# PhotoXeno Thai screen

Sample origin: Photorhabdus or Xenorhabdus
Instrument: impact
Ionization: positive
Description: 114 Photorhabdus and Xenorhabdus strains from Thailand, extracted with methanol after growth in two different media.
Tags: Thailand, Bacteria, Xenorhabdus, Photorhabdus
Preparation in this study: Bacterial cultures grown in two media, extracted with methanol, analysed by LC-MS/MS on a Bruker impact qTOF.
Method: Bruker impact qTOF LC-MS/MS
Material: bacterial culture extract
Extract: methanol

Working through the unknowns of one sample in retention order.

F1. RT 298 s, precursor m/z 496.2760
strong (>30%): 120.080 183.149 [C10H19N2O+] 199.108 [C9H15N2O3+] 200.111 [C7H14N5O2+] 217.133 [C13H17N2O+] 227.103 228.107 229.118 [C10H17N2O4+] 266.113 344.182 345.184 [C17H29O7+] 351.203 492.254
medium (5-30%): 116.069 [C5H10NO2+] 215.139 218.138 229.153 [C11H21N2O3+] 230.121 [C8H16N5O3+] 245.129 246.132 346.186 493.254
ID: Ion C23H38N5O7+, likely [M+H]+ of C23H37N5O7; structure open. A better scan would help confirm this. Estimated probability 0.79.
Chance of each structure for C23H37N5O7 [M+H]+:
CCC(C)C(NC(=O)C1CCCN1C(=O)CNC(=O)C1CCC(=O)N1)C(=O)NC(C(=O)O)C(C)C (in silico) 0.11
CC(C)CC(NC(=O)C1CCCN1C(=O)CNC(=O)C1CCC(=O)N1)C(=O)NC(C(=O)O)C(C)C (in silico) 0.03
something else 0.86

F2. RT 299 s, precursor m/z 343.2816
strong (>30%): 110.071 [C5H8N3+] 116.070 [C5H10NO2+] 120.078 140.143 [C9H18N+] 181.077 [C12H9N2+] 183.149 [C10H19N2O+]
medium (5-30%): 102.053 118.085 [C5H12NO2+] 129.101 [C6H13N2O+] 130.063 [C9H8N+] 136.084 [C7H10N3+] 178.132 [C10H16N3+] 181.134 [C10H17N2O+] 184.134 [C10H18NO2+] 197.165 [C11H21N2O+] 199.087 213.161 221.152 225.096 229.156 253.094 343.281 [precursor]
ID: Ion formula probably C16H35N6O2+. A better scan would help confirm this. Estimated probability 0.67.

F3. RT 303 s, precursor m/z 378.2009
strong (>30%): 212.103 229.155
medium (5-30%): 116.070 [C5H10NO2+] 120.080 132.102 [C6H14NO2+] 157.061 [C6H9N2O3+] 167.082 [C8H11N2O2+] 175.072 [C6H11N2O4+] 183.149 [C10H19N2O+] 184.108 185.164 [C10H21N2O+] 203.067 217.134 [C13H17N2O+] 230.157 245.128 [C14H17N2O2+] 263.139 [C14H19N2O3+] 309.147 316.151 [C18H22NO4+ loss of CH6N2O] 376.224
weak (<5%): 115.085 [C5H11N2O+] 286.207 369.687
ID: Ion formula probably C19H28N3O5+. A better scan would help confirm this. Estimated probability 0.80.

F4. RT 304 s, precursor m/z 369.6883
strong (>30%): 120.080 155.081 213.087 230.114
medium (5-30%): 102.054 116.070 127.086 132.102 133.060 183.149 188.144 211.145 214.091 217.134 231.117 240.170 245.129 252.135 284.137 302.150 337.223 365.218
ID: Low-mass fragments fit 116.070 C5H10NO2+, 102.054 C4H8NO2+.

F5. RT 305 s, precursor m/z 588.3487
strong (>30%): 199.108 217.134 [C13H17N2O+] 227.102 344.182
medium (5-30%): 116.069 [C5H10NO2+] 120.080 122.070 [C6H8N3+] 155.081 [C7H11N2O2+] 183.149 [C10H19N2O+] 211.145 229.118 229.155 235.155 245.128 247.129 263.148 326.169 326.208 345.185 440.250 473.288 588.347 [precursor]
ID: Ion formula probably C29H46N7O6+. A better scan would help confirm this. Estimated probability 0.71.

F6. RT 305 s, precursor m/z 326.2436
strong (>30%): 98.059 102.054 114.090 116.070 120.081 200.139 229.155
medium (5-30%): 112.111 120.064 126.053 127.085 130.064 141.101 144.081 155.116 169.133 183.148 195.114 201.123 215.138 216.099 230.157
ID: Low-mass fragments fit 120.064 C4H10NO3+, 116.070 C5H10NO2+, 112.111 C7H14N+, 102.054 C4H8NO2+. Tentative formulas, best first: C15H37NO4P+ (65% of fragment height).

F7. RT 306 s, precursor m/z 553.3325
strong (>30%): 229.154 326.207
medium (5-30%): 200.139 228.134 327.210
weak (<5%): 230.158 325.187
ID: Tentatively CCC(C)C(NC(=O)C(N)CC(N)=O)C(=O)N1CCCC1C(=O)N1CCCC1C(=O)NC(CC(C)C)C(=O)O or a related isomer (C26H44N6O7, [M+H]+). A better scan would help confirm this. Estimated probability 0.52.
Chance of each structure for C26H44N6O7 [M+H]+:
CCC(C)C(NC(=O)C(N)CC(N)=O)C(=O)N1CCCC1C(=O)N1CCCC1C(=O)NC(CC(C)C)C(=O)O 0.30
CCC(C)C(NC(=O)C1CCCN1C(=O)C1CCCN1C(=O)C(NC(=O)C(N)CC(N)=O)C(C)CC)C(=O)O (in silico) 0.09
something else 0.61

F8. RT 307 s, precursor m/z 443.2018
strong (>30%): 159.044 [C10H7O2+] 215.107 [C14H15O2+] 232.133 [C14H18NO2+] 250.144 [C14H20NO3+] 268.154 [C14H22NO4+] 443.202 [precursor]
medium (5-30%): 133.064 [C9H9O+] 149.059 [C9H9O2+] 158.045 [C6H8NO4+] 176.057 176.070 [C10H10NO2+] 190.086 [C11H12NO2+] 197.096 [C14H13O+] 216.110 229.155 233.118 233.134 251.147 326.208 407.181 [C20H27N2O7+ loss of 2 H2O] 408.168 425.192 [C20H29N2O8+ loss of H2O]
ID: [M+H]+ of C20H30N2O9, probably Amicoumacin B, CC(C)CC(NC(=O)C(O)C(O)C(N)CC(=O)O)C(O)Cc1cccc(O)c1C(=O)O. Likely class: Carboxylic acids and derivatives. Estimated probability 0.74.
Chance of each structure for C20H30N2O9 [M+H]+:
Amicoumacin B, CC(C)CC(NC(=O)C(O)C(O)C(N)CC(=O)O)C(O)Cc1cccc(O)c1C(=O)O 0.74
something else 0.26
